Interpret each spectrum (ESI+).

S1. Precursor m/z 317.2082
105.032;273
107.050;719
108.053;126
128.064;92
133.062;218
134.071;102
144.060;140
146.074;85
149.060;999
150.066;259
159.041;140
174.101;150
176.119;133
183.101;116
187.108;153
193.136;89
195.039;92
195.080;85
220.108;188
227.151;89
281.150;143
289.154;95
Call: Ion formula probably C20H29O3+. A better scan would help confirm this. RT 186 s.
Annotated peaks: m/z 105.032 C7H5O+; m/z 107.050 C7H7O+; m/z 149.060 C9H9O2+ (C11H20O lost); m/z 183.101 C10H15O3+ (C10H14 lost)
Possible structures for C20H28O3 [M+H]+ (probability): CC(C)c1cc(C=O)c(C2(C)CCCC(C)(C)C2C=O)cc1O (0.20); something else (0.80)

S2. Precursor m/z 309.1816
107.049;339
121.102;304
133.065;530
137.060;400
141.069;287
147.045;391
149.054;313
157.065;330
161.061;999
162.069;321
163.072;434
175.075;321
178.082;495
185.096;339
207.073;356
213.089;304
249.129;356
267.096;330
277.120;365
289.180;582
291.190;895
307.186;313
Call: Ion formula probably C16H25N2O4+. This spectrum alone may not be enough to confirm it. RT 285 s.
Annotated peaks: m/z 107.049 C7H7O+; m/z 121.102 C9H13+ (C7H12N2O4 lost); m/z 133.065 C9H9O+ (C7H16N2O3 lost); m/z 137.060 C8H9O2+ (C8H16N2O2 lost); m/z 141.069 C11H9+ (C5H16N2O4 lost); m/z 147.045 C9H7O2+ (C7H18N2O2 lost); m/z 149.054 C4H9N2O4+ (C12H16 lost); m/z 157.065 C11H9O+ (C5H16N2O3 lost); m/z 161.061 C10H9O2+ (C6H16N2O2 lost); m/z 163.072 C5H11N2O4+ (C11H14 lost); m/z 175.075 C11H11O2+ (C5H14N2O2 lost); m/z 185.096 C13H13O+ (C3H12N2O3 lost); m/z 207.073 C10H11N2O3+ (C6H14O lost); m/z 213.089 C14H13O2+ (C2H12N2O2 lost)

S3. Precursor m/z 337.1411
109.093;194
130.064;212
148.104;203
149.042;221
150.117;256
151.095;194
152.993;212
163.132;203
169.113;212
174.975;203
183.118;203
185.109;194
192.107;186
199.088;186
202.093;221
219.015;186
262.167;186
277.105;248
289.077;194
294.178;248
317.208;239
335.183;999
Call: Ion formula probably C19H22NaO4+. Another ion of the same compound would help confirm this. RT 188 s.

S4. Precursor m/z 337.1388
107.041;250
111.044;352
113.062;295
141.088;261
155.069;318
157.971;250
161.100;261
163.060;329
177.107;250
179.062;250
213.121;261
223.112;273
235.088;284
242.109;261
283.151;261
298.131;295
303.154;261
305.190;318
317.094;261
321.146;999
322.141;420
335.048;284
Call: Ion formula probably C19H22NaO4+. Another ion of the same compound would help confirm this. RT 158 s.

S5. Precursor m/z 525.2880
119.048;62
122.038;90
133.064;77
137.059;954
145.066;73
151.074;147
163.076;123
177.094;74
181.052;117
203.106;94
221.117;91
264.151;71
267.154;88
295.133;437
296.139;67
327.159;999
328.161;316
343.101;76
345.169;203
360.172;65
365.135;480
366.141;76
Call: Ion formula probably C24H45O12+. Another ion of the same compound would help confirm this. Much of the strong signal is not assigned to this ion. RT 175 s.

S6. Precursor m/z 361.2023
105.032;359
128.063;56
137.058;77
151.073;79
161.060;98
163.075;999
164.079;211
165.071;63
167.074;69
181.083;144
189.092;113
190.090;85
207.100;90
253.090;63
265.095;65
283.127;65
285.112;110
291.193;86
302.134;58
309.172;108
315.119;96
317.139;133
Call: Ion formula probably C21H29O5+. RT 171 s.
Annotated peaks: m/z 105.032 C7H5O+; m/z 137.058 C8H9O2+; m/z 151.073 C9H11O2+; m/z 161.060 C10H9O2+; m/z 163.075 C10H11O2+ (C11H18O3 lost); m/z 165.071 C13H9+ (C8H20O5 lost); m/z 181.083 C10H13O3+ (C11H16O2 lost); m/z 189.092 C12H13O2+ (C9H16O3 lost); m/z 207.100 C12H15O3+ (C9H14O2 lost); m/z 291.193 C18H27O3+ (C3H2O2 lost); m/z 309.172 C17H25O5+ (C4H4 lost); m/z 317.139 C18H21O5+ (C3H8 lost)

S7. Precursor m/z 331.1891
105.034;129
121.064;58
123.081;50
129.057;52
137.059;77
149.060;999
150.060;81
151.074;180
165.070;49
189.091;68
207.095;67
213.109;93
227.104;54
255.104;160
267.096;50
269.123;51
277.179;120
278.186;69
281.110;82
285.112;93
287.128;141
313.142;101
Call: Ion formula probably C20H27O4+. A better scan would help confirm this. RT 201 s.
Annotated peaks: m/z 105.034 C7H5O+; m/z 121.064 C8H9O+; m/z 123.081 C8H11O+; m/z 137.059 C8H9O2+ (C12H18O2 lost); m/z 149.060 C9H9O2+ (C11H18O2 lost); m/z 151.074 C9H11O2+ (C11H16O2 lost); m/z 165.070 C13H9+ (C7H18O4 lost); m/z 189.091 C12H13O2+ (C8H14O2 lost); m/z 213.109 C11H17O4+ (C9H10 lost); m/z 227.104 C15H15O2+ (C5H12O2 lost); m/z 277.179 C17H25O3+ (C3H2O lost); m/z 287.128 C17H19O4+ (C3H8 lost)

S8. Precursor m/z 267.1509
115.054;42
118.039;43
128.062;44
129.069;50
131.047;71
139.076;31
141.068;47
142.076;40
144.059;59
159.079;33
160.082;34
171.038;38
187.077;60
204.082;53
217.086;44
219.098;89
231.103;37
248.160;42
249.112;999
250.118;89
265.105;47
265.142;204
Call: Likely metal adduct ion. RT 170 s.

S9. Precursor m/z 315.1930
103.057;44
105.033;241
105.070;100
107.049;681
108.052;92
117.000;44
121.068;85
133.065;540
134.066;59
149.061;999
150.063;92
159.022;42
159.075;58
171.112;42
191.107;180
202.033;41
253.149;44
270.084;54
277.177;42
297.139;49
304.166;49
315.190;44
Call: Ion formula probably C20H27O3+. A better scan would help confirm this. RT 217 s.
Annotated peaks: m/z 105.033 C7H5O+; m/z 105.070 C8H9+; m/z 107.049 C7H7O+; m/z 133.065 C9H9O+ (C11H18O2 lost); m/z 149.061 C9H9O2+ (C11H18O lost); m/z 191.107 C12H15O2+ (C8H12O lost); m/z 277.177 C17H25O3+ (C3H2 lost)
Possible structures for C20H26O3 [M+H]+ (probability): Estradiol acetate, CC(=O)Oc1ccc2c(c1)CCC1C2CCC2(C)C(O)CCC12 (0.17); something else (0.83)

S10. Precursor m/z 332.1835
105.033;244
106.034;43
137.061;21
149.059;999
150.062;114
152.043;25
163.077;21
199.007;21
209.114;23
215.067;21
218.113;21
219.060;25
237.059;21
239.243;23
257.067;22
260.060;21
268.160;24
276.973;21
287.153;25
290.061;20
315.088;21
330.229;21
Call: Ion formula probably C19H26NO4+. A better scan would help confirm this. RT 52 s.
Annotated peaks: m/z 105.033 C7H5O+; m/z 149.059 C9H9O2+ (C10H17NO2 lost)

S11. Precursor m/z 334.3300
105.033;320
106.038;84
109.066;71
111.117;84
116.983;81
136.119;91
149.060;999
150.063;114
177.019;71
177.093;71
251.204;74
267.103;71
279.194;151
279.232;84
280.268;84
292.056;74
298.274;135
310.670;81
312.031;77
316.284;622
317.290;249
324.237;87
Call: Ion formula probably C19H44NO3+. Another ion of the same compound would help confirm this. RT 282 s.

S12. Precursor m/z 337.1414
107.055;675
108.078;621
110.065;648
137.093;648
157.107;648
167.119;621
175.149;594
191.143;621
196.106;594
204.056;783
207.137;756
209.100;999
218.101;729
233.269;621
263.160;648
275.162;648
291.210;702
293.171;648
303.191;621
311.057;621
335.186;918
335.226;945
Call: Ion formula probably C19H22NaO4+. Another ion of the same compound would help confirm this. RT 248 s.

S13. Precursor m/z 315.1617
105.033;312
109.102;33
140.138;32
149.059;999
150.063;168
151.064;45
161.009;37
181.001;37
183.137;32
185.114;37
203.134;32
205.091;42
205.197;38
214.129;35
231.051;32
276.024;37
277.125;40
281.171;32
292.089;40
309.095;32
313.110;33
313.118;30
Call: Ion formula probably C19H23O4+. A better scan would help confirm this. RT 86 s.
Annotated peaks: m/z 105.033 C7H5O+; m/z 149.059 C9H9O2+ (C10H14O2 lost)

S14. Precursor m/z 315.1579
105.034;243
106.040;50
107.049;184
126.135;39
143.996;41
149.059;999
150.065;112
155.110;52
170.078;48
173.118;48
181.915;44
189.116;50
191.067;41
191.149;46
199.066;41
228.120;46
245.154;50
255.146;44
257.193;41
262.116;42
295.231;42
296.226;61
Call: [M+H]+ of C19H22O4; probably Platyphyllonol, O=C(CCc1ccc(O)cc1)CC(O)CCc1ccc(O)cc1 or a near isomer. A better scan would help confirm this. RT 260 s.
Annotated peaks: m/z 105.034 C7H5O+; m/z 107.049 C7H7O+; m/z 149.059 C9H9O2+ (C10H14O2 lost); m/z 173.118 C9H17O3+ (C10H6O lost); m/z 245.154 C16H21O2+ (C3H2O2 lost)
Possible structures for C19H22O4 [M+H]+ (probability): Platyphyllonol, O=C(CCc1ccc(O)cc1)CC(O)CCc1ccc(O)cc1 (0.33); something else (0.67)

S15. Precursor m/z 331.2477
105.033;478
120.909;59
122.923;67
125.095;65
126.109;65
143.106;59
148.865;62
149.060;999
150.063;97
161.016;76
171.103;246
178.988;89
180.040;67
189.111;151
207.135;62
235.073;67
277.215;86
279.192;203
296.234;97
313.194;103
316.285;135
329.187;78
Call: [M+H]+ of C18H34O5; best candidate, uncertain: 9-(9-hydroxynonoxy)-9-oxononanoic acid, O=C(O)CCCCCCCC(=O)OCCCCCCCCCO. A better scan would help confirm this. RT 281 s.
Annotated peaks: m/z 105.033 C7H5O+; m/z 125.095 C8H13O+; m/z 143.106 C8H15O2+ (C10H20O3 lost); m/z 149.060 C9H9O2+ (C9H26O3 lost); m/z 171.103 C9H15O3+ (C9H20O2 lost); m/z 189.111 C9H17O4+ (C9H18O lost); m/z 277.215 C18H29O2+ (3 H2O lost); m/z 279.192 C17H27O3+ (CH8O2 lost)
Possible structures for C18H34O5 [M+H]+ (probability): 9-(9-hydroxynonoxy)-9-oxononanoic acid, O=C(O)CCCCCCCC(=O)OCCCCCCCCCO (0.56); something else (0.44)

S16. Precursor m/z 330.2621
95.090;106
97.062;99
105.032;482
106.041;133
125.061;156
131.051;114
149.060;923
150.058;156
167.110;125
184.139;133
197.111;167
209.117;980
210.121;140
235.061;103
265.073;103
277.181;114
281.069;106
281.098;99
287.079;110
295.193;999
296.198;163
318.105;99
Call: Ion formula probably C18H36NO4+. A better scan would help confirm this. Much of the strong signal is not assigned to this ion. RT 228 s.

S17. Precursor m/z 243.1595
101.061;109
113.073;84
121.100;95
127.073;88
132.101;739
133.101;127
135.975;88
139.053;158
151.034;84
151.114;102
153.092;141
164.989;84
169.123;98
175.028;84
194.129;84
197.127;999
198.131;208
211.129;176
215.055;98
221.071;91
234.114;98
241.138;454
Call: Ion formula probably C13H23O4+. Another ion of the same compound would help confirm this. Much of the strong signal is not assigned to this ion. RT 141 s.

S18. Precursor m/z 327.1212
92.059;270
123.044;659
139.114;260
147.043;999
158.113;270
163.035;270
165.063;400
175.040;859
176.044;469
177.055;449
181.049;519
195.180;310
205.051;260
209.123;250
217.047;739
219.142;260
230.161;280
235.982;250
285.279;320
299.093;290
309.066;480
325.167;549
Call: Ion formula probably C19H19O5+. A better scan would help confirm this. RT 155 s.

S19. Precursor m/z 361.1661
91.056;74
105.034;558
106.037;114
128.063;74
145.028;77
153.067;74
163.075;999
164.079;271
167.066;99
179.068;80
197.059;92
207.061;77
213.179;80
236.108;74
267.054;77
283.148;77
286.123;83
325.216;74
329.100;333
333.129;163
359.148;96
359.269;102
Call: Ion formula probably C20H25O6+. RT 223 s.
Annotated peaks: m/z 105.034 C7H5O+; m/z 145.028 C9H5O2+; m/z 163.075 C10H11O2+ (C10H14O4 lost); m/z 179.068 C10H11O3+ (C10H14O3 lost); m/z 197.059 C13H9O2+ (C7H16O4 lost); m/z 333.129 C18H21O6+ (C2H4 lost)

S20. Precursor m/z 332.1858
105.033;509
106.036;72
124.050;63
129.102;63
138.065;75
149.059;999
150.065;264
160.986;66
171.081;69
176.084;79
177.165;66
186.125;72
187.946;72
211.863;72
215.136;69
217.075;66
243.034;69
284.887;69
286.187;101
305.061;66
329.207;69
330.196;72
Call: Ion formula probably C19H26NO4+. RT 109 s.
Annotated peaks: m/z 105.033 C7H5O+; m/z 149.059 C9H9O2+ (C10H17NO2 lost); m/z 171.081 C12H11O+ (C7H15NO3 lost); m/z 177.165 C13H21+ (C6H5NO4 lost)

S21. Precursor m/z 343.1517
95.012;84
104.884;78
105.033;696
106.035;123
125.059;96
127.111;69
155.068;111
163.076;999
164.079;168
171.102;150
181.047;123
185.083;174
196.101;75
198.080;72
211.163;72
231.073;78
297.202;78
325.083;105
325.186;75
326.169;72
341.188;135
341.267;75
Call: [M+H]+ of C20H22O5; a weak lead is Di(propylene glycol) dibenzoate, CC(COCC(C)OC(=O)c1ccccc1)OC(=O)c1ccccc1 or something close to it. RT 130 s.
Annotated peaks: m/z 95.012 C5H3O2+; m/z 105.033 C7H5O+; m/z 125.059 C7H9O2+; m/z 127.111 C8H15O+; m/z 155.068 C8H11O3+ (C12H12O2 lost); m/z 163.076 C10H11O2+ (C10H12O3 lost); m/z 171.102 C9H15O3+ (C11H8O2 lost); m/z 181.047 C9H9O4+ (C11H14O lost)
Possible structures for C20H22O5 [M+H]+ (probability): Di(propylene glycol) dibenzoate, CC(COCC(C)OC(=O)c1ccccc1)OC(=O)c1ccccc1 (0.41); 2-(2-benzoyloxypropoxy)propyl benzoate, CC(COC(=O)c1ccccc1)OCC(C)OC(=O)c1ccccc1 (0.21); 3-(3-benzoyloxypropoxy)propyl benzoate, O=C(OCCCOCCCOC(=O)c1ccccc1)c1ccccc1 (0.11); 3-(2-benzoyloxypropoxy)propyl benzoate, CC(COCCCOC(=O)c1ccccc1)OC(=O)c1ccccc1 (0.03); something else (0.24)

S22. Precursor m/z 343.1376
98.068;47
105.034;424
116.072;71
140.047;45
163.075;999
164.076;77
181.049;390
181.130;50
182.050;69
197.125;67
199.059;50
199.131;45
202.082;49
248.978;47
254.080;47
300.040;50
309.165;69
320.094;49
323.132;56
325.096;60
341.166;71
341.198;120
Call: Ion formula probably C17H19N4O4+. A better scan would help confirm this. RT 161 s.
Annotated peaks: m/z 105.034 C7H5O+; m/z 140.047 C10H6N+; m/z 163.075 C10H11O2+ (C7H8N4O2 lost); m/z 199.059 C10H7N4O+ (C7H12O3 lost); m/z 202.082 C7H12N3O4+ (C10H7N lost); m/z 254.080 C15H12NO3+ (C2H7N3O lost)

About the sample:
Organism or sample type: Homo sapiens
Acquired on: maXis
Material: skin swab
Data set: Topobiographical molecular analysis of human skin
